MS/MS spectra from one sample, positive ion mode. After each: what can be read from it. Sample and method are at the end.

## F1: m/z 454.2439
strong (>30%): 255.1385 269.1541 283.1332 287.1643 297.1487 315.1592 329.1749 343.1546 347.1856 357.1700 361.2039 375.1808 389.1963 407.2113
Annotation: Likely formula C23H32O8 ([M+NH4]+, ion C23H36NO8+). tR 591 s.
Candidates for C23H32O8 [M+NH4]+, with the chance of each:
- COC(=O)C12CCCC3(C(OCCO)OC1)C1CC4(O)OC(=O)C=C4C(C)C1CCC23, p=19%
- none of these, p=81%
Peak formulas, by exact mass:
- m/z 389.1963 C22H29O6+
- m/z 375.1808 C21H27O6+
- m/z 357.1700 C21H25O5+
- m/z 347.1856 C20H27O5+
- m/z 343.1546 C20H23O5+
- m/z 329.1749 C20H25O4+
- m/z 287.1643 C18H23O3+

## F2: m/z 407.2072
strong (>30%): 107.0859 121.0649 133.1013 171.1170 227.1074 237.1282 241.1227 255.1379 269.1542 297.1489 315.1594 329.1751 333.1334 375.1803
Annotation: Likely formula C22H30O7 ([M+H]+, ion C22H31O7+). tR 591 s.
Peak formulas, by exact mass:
- m/z 375.1803 C21H27O6+
- m/z 333.1334 C18H21O6+
- m/z 329.1751 C20H25O4+
- m/z 315.1594 C19H23O4+
- m/z 297.1489 C19H21O3+
- m/z 269.1542 C18H21O2+
- m/z 255.1379 C17H19O2+
- m/z 241.1227 C16H17O2+
- m/z 227.1074 C15H15O2+
- m/z 171.1170 C13H15+
- m/z 133.1013 C10H13+
- m/z 121.0649 C8H9O+
- m/z 107.0859 C8H11+

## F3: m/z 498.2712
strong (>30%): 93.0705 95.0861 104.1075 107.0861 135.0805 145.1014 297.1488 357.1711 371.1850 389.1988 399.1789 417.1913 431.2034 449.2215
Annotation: Tentative composition C25H40NO9+. A better scan would help confirm this. tR 592 s.
Peak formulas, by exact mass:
- m/z 417.1913 C23H29O7+
- m/z 145.1014 C11H13+
- m/z 135.0805 C9H11O+
- m/z 107.0861 C8H11+
- m/z 95.0861 C7H11+
- m/z 93.0705 C7H9+

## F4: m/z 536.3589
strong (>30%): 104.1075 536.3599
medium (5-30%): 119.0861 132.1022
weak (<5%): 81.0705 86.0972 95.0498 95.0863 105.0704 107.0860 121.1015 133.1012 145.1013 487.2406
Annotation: Likely LDGCC 20:5, CCC=CCC=CCC=CCC=CCC=CCCCC(=O)OCC(O)COC(OCC[N+](C)(C)C)C(=O)[O-] or a close isomer (C30H49NO7, [M+H]+). tR 593 s.
Candidates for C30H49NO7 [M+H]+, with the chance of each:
- LDGCC 20:5, CCC=CCC=CCC=CCC=CCC=CCCCC(=O)OCC(O)COC(OCC[N+](C)(C)C)C(=O)[O-], p=23%
- none of these, p=77%
Peak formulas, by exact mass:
- m/z 536.3599 precursor
- m/z 145.1013 C11H13+
- m/z 133.1012 C10H13+
- m/z 132.1022 C6H14NO2+
- m/z 121.1015 C9H13+
- m/z 119.0861 C9H11+
- m/z 107.0860 C8H11+
- m/z 105.0704 C8H9+
- m/z 104.1075 C5H14NO+
- m/z 95.0863 C7H11+
- m/z 86.0972 C5H12N+
- m/z 81.0705 C6H9+

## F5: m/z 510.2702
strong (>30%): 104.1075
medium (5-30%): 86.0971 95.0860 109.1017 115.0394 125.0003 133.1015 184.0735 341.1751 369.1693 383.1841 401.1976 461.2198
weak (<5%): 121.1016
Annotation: Tentative composition C26H40NO9+. tR 594 s.
Peak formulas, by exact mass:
- m/z 461.2198 C25H33O8+
- m/z 401.1976 C23H29O6+
- m/z 184.0735 C9H12O4+•
- m/z 133.1015 C10H13+
- m/z 121.1016 C9H13+
- m/z 115.0394 C5H7O3+
- m/z 109.1017 C8H13+
- m/z 95.0860 C7H11+

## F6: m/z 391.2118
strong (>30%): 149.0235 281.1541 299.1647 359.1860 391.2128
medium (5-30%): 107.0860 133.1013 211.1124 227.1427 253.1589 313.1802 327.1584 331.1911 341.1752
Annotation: Likely formula C22H30O6 ([M+H]+, ion C22H31O6+). tR 604 s.
Peak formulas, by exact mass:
- m/z 391.2128 precursor
- m/z 359.1860 C21H27O5+
- m/z 341.1752 C21H25O4+
- m/z 331.1911 C20H27O4+
- m/z 313.1802 C20H25O3+
- m/z 299.1647 C19H23O3+
- m/z 281.1541 C19H21O2+
- m/z 253.1589 C18H21O+
- m/z 211.1124 C15H15O+
- m/z 149.0235 C8H5O3+
- m/z 133.1013 C10H13+
- m/z 107.0860 C8H11+

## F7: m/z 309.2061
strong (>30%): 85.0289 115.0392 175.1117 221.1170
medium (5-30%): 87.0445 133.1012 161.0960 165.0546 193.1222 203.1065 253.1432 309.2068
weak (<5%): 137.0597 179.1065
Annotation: Likely formula C18H28O4 ([M+H]+, ion C18H29O4+). tR 615 s.
Peak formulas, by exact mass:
- m/z 309.2068 precursor
- m/z 221.1170 C13H17O3+
- m/z 193.1222 C12H17O2+
- m/z 179.1065 C11H15O2+
- m/z 175.1117 C12H15O+
- m/z 165.0546 C9H9O3+
- m/z 161.0960 C11H13O+
- m/z 137.0597 C8H9O2+
- m/z 133.1012 C10H13+
- m/z 115.0392 C5H7O3+
- m/z 87.0445 C4H7O2+
- m/z 85.0289 C4H5O2+

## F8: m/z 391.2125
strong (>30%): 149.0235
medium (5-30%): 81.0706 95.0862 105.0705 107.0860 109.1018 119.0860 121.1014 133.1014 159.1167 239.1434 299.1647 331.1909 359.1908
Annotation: Likely formula C22H30O6 ([M+H]+, ion C22H31O6+). tR 623 s.
Peak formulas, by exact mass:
- m/z 331.1909 C20H27O4+
- m/z 299.1647 C19H23O3+
- m/z 239.1434 C17H19O+
- m/z 159.1167 C12H15+
- m/z 149.0235 C8H5O3+
- m/z 133.1014 C10H13+
- m/z 121.1014 C9H13+
- m/z 119.0860 C9H11+
- m/z 109.1018 C8H13+
- m/z 107.0860 C8H11+
- m/z 105.0705 C8H9+
- m/z 95.0862 C7H11+
- m/z 81.0706 C6H9+

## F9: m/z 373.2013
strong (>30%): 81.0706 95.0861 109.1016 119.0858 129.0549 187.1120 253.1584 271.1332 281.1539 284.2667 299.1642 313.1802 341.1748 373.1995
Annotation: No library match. No formula scored well. Losses from the precursor: C2H4O2 to 313.1802. By mass alone: 129.0549 C6H9O3+, 119.0858 C9H11+, 109.1016 C8H13+, 95.0861 C7H11+, 81.0706 C6H9+. tR 628 s.

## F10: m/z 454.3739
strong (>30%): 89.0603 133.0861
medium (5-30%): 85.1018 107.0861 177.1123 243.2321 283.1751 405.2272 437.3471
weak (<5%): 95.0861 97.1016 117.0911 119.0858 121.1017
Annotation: [M+NH4]+ of C23H48O7; a weak lead is CCCCCCCCCCCOCCOCCOCCOCCOCCOCCO or something close to it. tR 633 s.
Candidates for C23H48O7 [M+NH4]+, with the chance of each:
- CCCCCCCCCCCOCCOCCOCCOCCOCCOCCO, p=64%
- none of these, p=36%
Peak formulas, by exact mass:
- m/z 283.1751 C12H27O7+
- m/z 243.2321 C15H31O2+
- m/z 177.1123 C8H17O4+
- m/z 133.0861 C6H13O3+
- m/z 119.0858 C9H11+
- m/z 117.0911 C6H13O2+
- m/z 107.0861 C8H11+
- m/z 97.1016 C7H13+
- m/z 95.0861 C7H11+
- m/z 89.0603 C4H9O2+
- m/z 85.1018 C6H13+

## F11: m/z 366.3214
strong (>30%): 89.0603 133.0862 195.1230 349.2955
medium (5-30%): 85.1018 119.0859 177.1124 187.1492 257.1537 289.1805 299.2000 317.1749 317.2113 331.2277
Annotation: [M+NH4]+ of C19H40O5; a weak lead is 2-[2-[2-(2-undecoxyethoxy)ethoxy]ethoxy]ethanol, CCCCCCCCCCCOCCOCCOCCOCCO or something close to it. tR 634 s.
Candidates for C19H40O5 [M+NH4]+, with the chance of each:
- 2-[2-[2-(2-undecoxyethoxy)ethoxy]ethoxy]ethanol, CCCCCCCCCCCOCCOCCOCCOCCO, p=26%
- none of these, p=74%
Peak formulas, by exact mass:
- m/z 349.2955 C19H41O5+
- m/z 195.1230 C8H19O5+
- m/z 187.1492 C14H19+
- m/z 119.0859 C9H11+
- m/z 85.1018 C6H13+

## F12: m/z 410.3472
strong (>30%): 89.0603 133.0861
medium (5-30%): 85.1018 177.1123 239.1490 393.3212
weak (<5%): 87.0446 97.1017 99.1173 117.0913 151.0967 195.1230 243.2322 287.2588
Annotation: [M+NH4]+ of C21H44O6; a weak lead is 2-[2-[2-[2-(2-undecoxyethoxy)ethoxy]ethoxy]ethoxy]ethanol, CCCCCCCCCCCOCCOCCOCCOCCOCCO or something close to it. tR 638 s.
Candidates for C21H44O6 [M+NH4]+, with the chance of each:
- 2-[2-[2-[2-(2-undecoxyethoxy)ethoxy]ethoxy]ethoxy]ethanol, CCCCCCCCCCCOCCOCCOCCOCCOCCO, p=66%
- CC(C)CCCCCCCCOCCOCCOCCOCCOCCO, p=5%
- none of these, p=29%
Peak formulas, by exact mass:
- m/z 393.3212 C21H45O6+
- m/z 239.1490 C10H23O6+
- m/z 151.0967 C6H15O4+
- m/z 85.1018 C6H13+

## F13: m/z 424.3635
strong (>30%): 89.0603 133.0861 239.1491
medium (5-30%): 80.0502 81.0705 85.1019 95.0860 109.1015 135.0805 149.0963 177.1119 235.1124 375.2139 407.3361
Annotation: Likely Laureth-5, CCCCCCCCCCCCOCCOCCOCCOCCOCCO or a close isomer (C22H46O6, [M+NH4]+). tR 650 s.
Candidates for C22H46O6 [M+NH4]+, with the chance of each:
- Laureth-5, CCCCCCCCCCCCOCCOCCOCCOCCOCCO, p=18%
- CCCCCCCCCCC(C)OCCOCCOCCOCCOCCO, p=8%
- CCCCCCCCCC(CC)OCCOCCOCCOCCOCCO, p=5%
- none of these, p=69%
Peak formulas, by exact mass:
- m/z 239.1491 C10H23O6+
- m/z 149.0963 C10H13O+
- m/z 135.0805 C9H11O+
- m/z 109.1015 C8H13+
- m/z 95.0860 C7H11+
- m/z 85.1019 C6H13+
- m/z 81.0705 C6H9+

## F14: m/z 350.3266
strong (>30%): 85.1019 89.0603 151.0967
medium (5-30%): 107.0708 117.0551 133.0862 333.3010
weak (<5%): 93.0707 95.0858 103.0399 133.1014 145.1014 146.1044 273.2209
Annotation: [M+NH4]+ of C19H40O4; a weak lead is 2-[2-(2-tridecoxyethoxy)ethoxy]ethanol, CCCCCCCCCCCCCOCCOCCOCCO or something close to it. tR 656 s.
Candidates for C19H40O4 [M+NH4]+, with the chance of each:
- 2-[2-(2-tridecoxyethoxy)ethoxy]ethanol, CCCCCCCCCCCCCOCCOCCOCCO, p=56%
- none of these, p=44%
Peak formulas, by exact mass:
- m/z 333.3010 C19H41O4+
- m/z 151.0967 C6H15O4+
- m/z 117.0551 C5H9O3+
- m/z 107.0708 C4H11O3+
- m/z 85.1019 C6H13+

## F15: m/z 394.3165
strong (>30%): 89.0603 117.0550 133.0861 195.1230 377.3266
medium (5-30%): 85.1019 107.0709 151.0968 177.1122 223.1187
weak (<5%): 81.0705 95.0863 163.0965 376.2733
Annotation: Likely formula C20H40O6 ([M+NH4]+, ion C20H44NO6+). tR 658 s.
Peak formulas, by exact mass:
- m/z 223.1187 C9H19O6+
- m/z 195.1230 C8H19O5+
- m/z 177.1122 C8H17O4+
- m/z 151.0968 C6H15O4+
- m/z 133.0861 C6H13O3+
- m/z 117.0550 C5H9O3+
- m/z 107.0709 C4H11O3+
- m/z 89.0603 C4H9O2+
- m/z 85.1019 C6H13+

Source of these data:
Source given for the study: environmental samples
Instrument: Q Exactive
Preparation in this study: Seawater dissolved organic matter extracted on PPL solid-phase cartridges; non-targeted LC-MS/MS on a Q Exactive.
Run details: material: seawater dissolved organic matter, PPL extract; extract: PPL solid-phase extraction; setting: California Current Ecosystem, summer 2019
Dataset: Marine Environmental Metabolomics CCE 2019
